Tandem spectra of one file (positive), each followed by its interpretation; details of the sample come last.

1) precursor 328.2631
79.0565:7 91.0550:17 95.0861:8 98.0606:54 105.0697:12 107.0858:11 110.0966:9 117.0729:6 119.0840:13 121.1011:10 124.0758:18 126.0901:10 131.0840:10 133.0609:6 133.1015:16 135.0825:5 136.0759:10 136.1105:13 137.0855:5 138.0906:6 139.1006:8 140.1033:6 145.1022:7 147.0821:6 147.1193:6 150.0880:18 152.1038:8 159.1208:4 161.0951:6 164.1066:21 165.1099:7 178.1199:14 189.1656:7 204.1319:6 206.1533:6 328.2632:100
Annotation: Small ions: 136.0759 C8H10NO+, 133.1015 C10H13+, 124.0758 C7H10NO+, 121.1011 C9H13+, 110.0966 C7H12N+, 107.0858 C8H11+, 105.0697 C8H9+, 98.0606 C5H8NO+, 95.0861 C7H11+. Possible markers: 136.0759 (tyrosine immonium). Retention time: 495 s.

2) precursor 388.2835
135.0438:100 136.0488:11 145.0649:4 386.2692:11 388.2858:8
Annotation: Ion formula probably C24H38NO3+. (p = 0.74). Retention time: 498 s.
Annotated peaks: m/z 135.0438 C8H7O2+ | m/z 388.2858 C24H38NO3+ precursor

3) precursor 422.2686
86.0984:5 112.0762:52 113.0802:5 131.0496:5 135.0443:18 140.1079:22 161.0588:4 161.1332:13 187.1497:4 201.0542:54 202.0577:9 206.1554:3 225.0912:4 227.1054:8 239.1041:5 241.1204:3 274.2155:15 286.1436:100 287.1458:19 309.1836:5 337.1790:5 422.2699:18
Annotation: Ion formula probably C27H36NO3+. (p = 0.59). Retention time: 500 s.
Annotated peaks: m/z 112.0762 C6H10NO+ | m/z 131.0496 C9H7O+ | m/z 135.0443 C8H7O2+ | m/z 140.1079 C8H14NO+ | m/z 161.1332 C12H17+ | m/z 201.0542 C12H9O3+ | m/z 225.0912 C15H13O2+ | m/z 274.2155 C18H28NO+ | m/z 286.1436 C17H20NO3+ | m/z 309.1836 C21H25O2+ | m/z 337.1790 C22H25O3+ (C5H11N lost) | m/z 422.2699 C27H36NO3+ precursor

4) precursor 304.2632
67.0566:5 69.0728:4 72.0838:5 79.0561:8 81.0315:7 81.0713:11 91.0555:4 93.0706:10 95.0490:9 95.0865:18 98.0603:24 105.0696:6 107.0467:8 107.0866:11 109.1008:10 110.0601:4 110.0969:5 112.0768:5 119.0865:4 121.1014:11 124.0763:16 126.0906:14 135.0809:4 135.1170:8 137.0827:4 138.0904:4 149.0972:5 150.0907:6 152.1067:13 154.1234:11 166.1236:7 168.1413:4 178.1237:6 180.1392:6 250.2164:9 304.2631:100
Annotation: Tentatively the lipid FA 16:3 amide of pyrrolidine (C20H33NO, [M+H]+). (p = 0.53). Retention time: 508 s.
Annotated peaks: m/z 93.0706 C7H9+ | m/z 95.0490 C6H7O+ | m/z 98.0603 C5H8NO+ | m/z 105.0696 C8H9+ | m/z 109.1008 C8H13+ | m/z 110.0601 C6H8NO+ | m/z 110.0969 C7H12N+ | m/z 121.1014 C9H13+ | m/z 124.0763 C7H10NO+ | m/z 126.0906 C7H12NO+ | m/z 135.0809 C9H11O+ | m/z 135.1170 C10H15+ | m/z 137.0827 C8H11NO+• | m/z 138.0904 C8H12NO+ | m/z 150.0907 C9H12NO+ | m/z 152.1067 C9H14NO+ | m/z 154.1234 C9H16NO+ | m/z 166.1236 C10H16NO+ | m/z 180.1392 C11H18NO+ | m/z 250.2164 C16H28NO+ (C4H6 lost) | m/z 304.2631 C20H34NO+ precursor

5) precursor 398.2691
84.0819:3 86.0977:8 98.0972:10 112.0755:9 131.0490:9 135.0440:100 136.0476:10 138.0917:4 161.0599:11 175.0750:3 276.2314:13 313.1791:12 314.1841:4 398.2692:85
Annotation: [M+H]+ of C25H35NO3; a weak lead is O=C(C=CCCCCCCCCC=Cc1ccc2c(c1)OCO2)N1CCCCC1 or something close to it. Class: Benzodioxoles. (p = 0.56). Retention time: 510 s.
Structure candidates for C25H35NO3 [M+H]+, most likely first: O=C(C=CCCCCCCCCC=Cc1ccc2c(c1)OCO2)N1CCCCC1, p=0.56 | not listed, p=0.44
Annotated peaks: m/z 98.0972 C6H12N+ | m/z 112.0755 C6H10NO+ | m/z 131.0490 C9H7O+ | m/z 135.0440 C8H7O2+ | m/z 161.0599 C10H9O2+ | m/z 276.2314 C18H30NO+ | m/z 313.1791 C20H25O3+ (C5H11N lost) | m/z 398.2692 C25H36NO3+ precursor

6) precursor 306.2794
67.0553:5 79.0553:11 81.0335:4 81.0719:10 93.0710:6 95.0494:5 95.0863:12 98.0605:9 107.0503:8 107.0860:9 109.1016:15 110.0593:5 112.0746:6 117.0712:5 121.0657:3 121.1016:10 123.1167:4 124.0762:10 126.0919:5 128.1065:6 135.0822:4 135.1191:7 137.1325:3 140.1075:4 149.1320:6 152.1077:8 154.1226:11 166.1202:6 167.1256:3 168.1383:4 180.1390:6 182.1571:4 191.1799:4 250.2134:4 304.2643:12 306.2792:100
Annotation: Tentatively the lipid FA 16:3 amide of isobutylamine (C20H35NO, [M+H]+). (p = 0.51). Retention time: 510 s.
Annotated peaks: m/z 81.0335 C5H5O+ | m/z 95.0494 C6H7O+ | m/z 95.0863 C7H11+ | m/z 98.0605 C5H8NO+ | m/z 107.0860 C8H11+ | m/z 109.1016 C8H13+ | m/z 110.0593 C6H8NO+ | m/z 121.0657 C8H9O+ | m/z 121.1016 C9H13+ | m/z 123.1167 C9H15+ | m/z 124.0762 C7H10NO+ | m/z 126.0919 C7H12NO+ | m/z 128.1065 C7H14NO+ | m/z 137.1325 C10H17+ | m/z 140.1075 C8H14NO+ | m/z 149.1320 C11H17+ | m/z 152.1077 C9H14NO+ | m/z 154.1226 C9H16NO+ | m/z 168.1383 C10H18NO+ | m/z 180.1390 C11H18NO+ | m/z 191.1799 C14H23+ | m/z 306.2792 C20H36NO+ precursor

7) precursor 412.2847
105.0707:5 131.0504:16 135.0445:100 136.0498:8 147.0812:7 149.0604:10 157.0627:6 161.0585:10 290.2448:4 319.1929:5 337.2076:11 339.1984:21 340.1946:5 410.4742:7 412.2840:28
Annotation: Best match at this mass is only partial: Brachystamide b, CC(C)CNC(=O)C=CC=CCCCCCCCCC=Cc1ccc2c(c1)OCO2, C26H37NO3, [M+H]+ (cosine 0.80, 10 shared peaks). Retention time: 515 s.

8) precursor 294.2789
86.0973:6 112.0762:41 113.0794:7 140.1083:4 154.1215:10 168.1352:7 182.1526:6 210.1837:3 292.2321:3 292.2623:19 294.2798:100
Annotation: Ranked ion formulas (unconfirmed): C19H36NO+ 0.65. The first would be C19H35NO as [M+H]+. If C19H36NO+: fragments: 112.0762 C6H10NO+, 86.0973 C5H12N+. Retention time: 516 s.

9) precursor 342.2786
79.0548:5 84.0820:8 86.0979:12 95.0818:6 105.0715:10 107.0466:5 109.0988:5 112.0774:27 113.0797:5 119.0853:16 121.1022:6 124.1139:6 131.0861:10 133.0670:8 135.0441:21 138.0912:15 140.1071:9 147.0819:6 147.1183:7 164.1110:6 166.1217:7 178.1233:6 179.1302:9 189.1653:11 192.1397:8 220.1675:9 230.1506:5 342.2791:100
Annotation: Small ions: 140.1071 C8H14NO+, 138.0912 C8H12NO+, 131.0861 C10H11+, 119.0853 C9H11+, 79.0548 C6H7+. Retention time: 518 s.

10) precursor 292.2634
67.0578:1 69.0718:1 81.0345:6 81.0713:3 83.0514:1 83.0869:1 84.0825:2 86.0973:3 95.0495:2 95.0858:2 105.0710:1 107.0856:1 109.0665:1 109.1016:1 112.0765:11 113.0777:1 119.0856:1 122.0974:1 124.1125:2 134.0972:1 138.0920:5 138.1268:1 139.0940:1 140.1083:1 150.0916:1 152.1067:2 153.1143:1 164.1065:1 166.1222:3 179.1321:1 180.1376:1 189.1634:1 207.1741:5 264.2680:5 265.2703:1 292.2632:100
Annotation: Likely the lipid FA 14:2 amide of piperidine (C19H33NO, [M+H]+). (p = 0.71). Retention time: 520 s.
Annotated peaks: m/z 81.0345 C5H5O+ | m/z 86.0973 C5H12N+ | m/z 95.0495 C6H7O+ | m/z 95.0858 C7H11+ | m/z 107.0856 C8H11+ | m/z 109.1016 C8H13+ | m/z 112.0765 C6H10NO+ | m/z 119.0856 C9H11+ | m/z 124.1125 C8H14N+ | m/z 134.0972 C9H12N+ | m/z 138.0920 C8H12NO+ | m/z 138.1268 C9H16N+ | m/z 150.0916 C9H12NO+ | m/z 152.1067 C9H14NO+ | m/z 164.1065 C10H14NO+ | m/z 166.1222 C10H16NO+ | m/z 180.1376 C11H18NO+ | m/z 189.1634 C14H21+ | m/z 207.1741 C14H23O+ (C5H11N lost) | m/z 264.2680 C18H34N+ (CO lost) | m/z 292.2632 C19H34NO+ precursor

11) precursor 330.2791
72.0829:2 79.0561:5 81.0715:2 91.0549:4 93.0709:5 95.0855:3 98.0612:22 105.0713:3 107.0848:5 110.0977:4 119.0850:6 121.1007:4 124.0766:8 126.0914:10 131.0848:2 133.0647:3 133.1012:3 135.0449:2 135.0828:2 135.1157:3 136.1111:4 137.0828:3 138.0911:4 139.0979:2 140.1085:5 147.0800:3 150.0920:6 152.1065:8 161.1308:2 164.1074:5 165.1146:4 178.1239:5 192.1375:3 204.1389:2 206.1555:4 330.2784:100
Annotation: Ion formula C22H36NO+; adduct and structure open. (p = 0.98). Retention time: 520 s.
Annotated peaks: m/z 91.0549 C7H7+ | m/z 95.0855 C7H11+ | m/z 107.0848 C8H11+ | m/z 119.0850 C9H11+ | m/z 121.1007 C9H13+ | m/z 124.0766 C7H10NO+ | m/z 126.0914 C7H12NO+ | m/z 131.0848 C10H11+ | m/z 133.0647 C9H9O+ | m/z 133.1012 C10H13+ | m/z 136.1111 C9H14N+ | m/z 137.0828 C8H11NO+• | m/z 138.0911 C8H12NO+ | m/z 147.0800 C10H11O+ | m/z 150.0920 C9H12NO+ | m/z 152.1065 C9H14NO+ | m/z 164.1074 C10H14NO+ | m/z 165.1146 C10H15NO+• | m/z 192.1375 C12H18NO+ | m/z 204.1389 C13H18NO+ | m/z 330.2784 C22H36NO+ precursor

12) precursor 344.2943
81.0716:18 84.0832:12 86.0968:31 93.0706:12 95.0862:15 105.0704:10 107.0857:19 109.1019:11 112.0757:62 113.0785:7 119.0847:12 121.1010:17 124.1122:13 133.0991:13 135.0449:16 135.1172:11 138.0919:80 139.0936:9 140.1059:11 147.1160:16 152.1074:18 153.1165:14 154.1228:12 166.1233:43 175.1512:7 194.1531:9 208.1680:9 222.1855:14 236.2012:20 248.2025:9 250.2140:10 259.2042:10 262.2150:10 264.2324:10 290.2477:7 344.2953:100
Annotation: Likely the lipid FA 18:4 amide of piperidine (C23H37NO, [M+H]+). (p = 0.71). Retention time: 529 s.
Annotated peaks: m/z 86.0968 C5H12N+ | m/z 93.0706 C7H9+ | m/z 95.0862 C7H11+ | m/z 105.0704 C8H9+ | m/z 107.0857 C8H11+ | m/z 109.1019 C8H13+ | m/z 112.0757 C6H10NO+ | m/z 119.0847 C9H11+ | m/z 121.1010 C9H13+ | m/z 124.1122 C8H14N+ | m/z 135.1172 C10H15+ | m/z 138.0919 C8H12NO+ | m/z 147.1160 C11H15+ | m/z 152.1074 C9H14NO+ | m/z 154.1228 C9H16NO+ | m/z 166.1233 C10H16NO+ | m/z 194.1531 C12H20NO+ | m/z 222.1855 C14H24NO+ | m/z 236.2012 C15H26NO+ | m/z 264.2324 C17H30NO+ (C6H8 lost) | m/z 290.2477 C19H32NO+ (C4H6 lost) | m/z 344.2953 C23H38NO+ precursor

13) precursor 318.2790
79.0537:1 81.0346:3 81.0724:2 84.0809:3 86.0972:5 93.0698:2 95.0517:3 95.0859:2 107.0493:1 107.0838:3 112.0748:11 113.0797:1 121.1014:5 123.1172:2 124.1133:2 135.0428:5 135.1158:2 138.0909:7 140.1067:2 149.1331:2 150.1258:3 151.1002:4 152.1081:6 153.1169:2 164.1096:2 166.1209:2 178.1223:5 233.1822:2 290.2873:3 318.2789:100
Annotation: Ion formula probably C21H36NO+. This scan alone may not settle the call. (p = 0.85). Retention time: 530 s.
Annotated peaks: m/z 79.0537 C6H7+ | m/z 84.0809 C5H10N+ | m/z 86.0972 C5H12N+ | m/z 93.0698 C7H9+ | m/z 95.0859 C7H11+ | m/z 107.0493 C7H7O+ | m/z 112.0748 C6H10NO+ | m/z 121.1014 C9H13+ | m/z 123.1172 C9H15+ | m/z 135.1158 C10H15+ | m/z 138.0909 C8H12NO+ | m/z 140.1067 C8H14NO+ | m/z 149.1331 C11H17+ | m/z 178.1223 C11H16NO+ | m/z 318.2789 C21H36NO+ precursor

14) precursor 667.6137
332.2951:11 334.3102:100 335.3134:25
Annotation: Tentatively the lipid FA 18:3 amide of isobutylamine (C22H39NO, [2M+H]+). Another ion of the same compound would help confirm this. (p = 0.60). Retention time: 545 s.
Annotated peaks: m/z 332.2951 C22H38NO+ | m/z 334.3102 C22H40NO+

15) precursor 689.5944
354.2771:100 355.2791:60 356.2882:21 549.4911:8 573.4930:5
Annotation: Tentatively the lipid FA 18:3 amide of isobutylamine (C22H39NO, [2M+Na]+). Another ion of the same compound would help confirm this. (p = 0.64). Retention time: 546 s.
Annotated peaks: m/z 354.2771 C22H37NNaO+

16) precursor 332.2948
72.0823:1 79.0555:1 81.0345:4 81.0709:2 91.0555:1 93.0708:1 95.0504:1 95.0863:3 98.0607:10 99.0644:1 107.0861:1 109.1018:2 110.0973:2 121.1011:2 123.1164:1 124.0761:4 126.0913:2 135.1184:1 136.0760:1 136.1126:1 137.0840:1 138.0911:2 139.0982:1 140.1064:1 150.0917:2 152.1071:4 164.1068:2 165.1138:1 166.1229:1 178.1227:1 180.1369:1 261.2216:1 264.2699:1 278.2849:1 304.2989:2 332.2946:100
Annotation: Likely the lipid FA 18:3 amide of pyrrolidine (C22H37NO, [M+H]+). (p = 0.74). Retention time: 547 s.
Annotated peaks: m/z 81.0345 C5H5O+ | m/z 93.0708 C7H9+ | m/z 95.0863 C7H11+ | m/z 98.0607 C5H8NO+ | m/z 107.0861 C8H11+ | m/z 109.1018 C8H13+ | m/z 110.0973 C7H12N+ | m/z 121.1011 C9H13+ | m/z 123.1164 C9H15+ | m/z 124.0761 C7H10NO+ | m/z 126.0913 C7H12NO+ | m/z 136.0760 C8H10NO+ | m/z 136.1126 C9H14N+ | m/z 137.0840 C8H11NO+• | m/z 138.0911 C8H12NO+ | m/z 140.1064 C8H14NO+ | m/z 150.0917 C9H12NO+ | m/z 152.1071 C9H14NO+ | m/z 164.1068 C10H14NO+ | m/z 166.1229 C10H16NO+ | m/z 178.1227 C11H16NO+ | m/z 261.2216 C18H29O+ (C4H9N lost) | m/z 278.2849 C19H36N+ (C3H2O lost) | m/z 304.2989 C21H38N+ (CO lost) | m/z 332.2946 C22H38NO+ precursor

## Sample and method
Source given for the study: food metagenome
Instrument: maXis
Method: dilution 5x
Extract: ethanol
Dataset: GFOP - Food - Plate16 fruit/veg
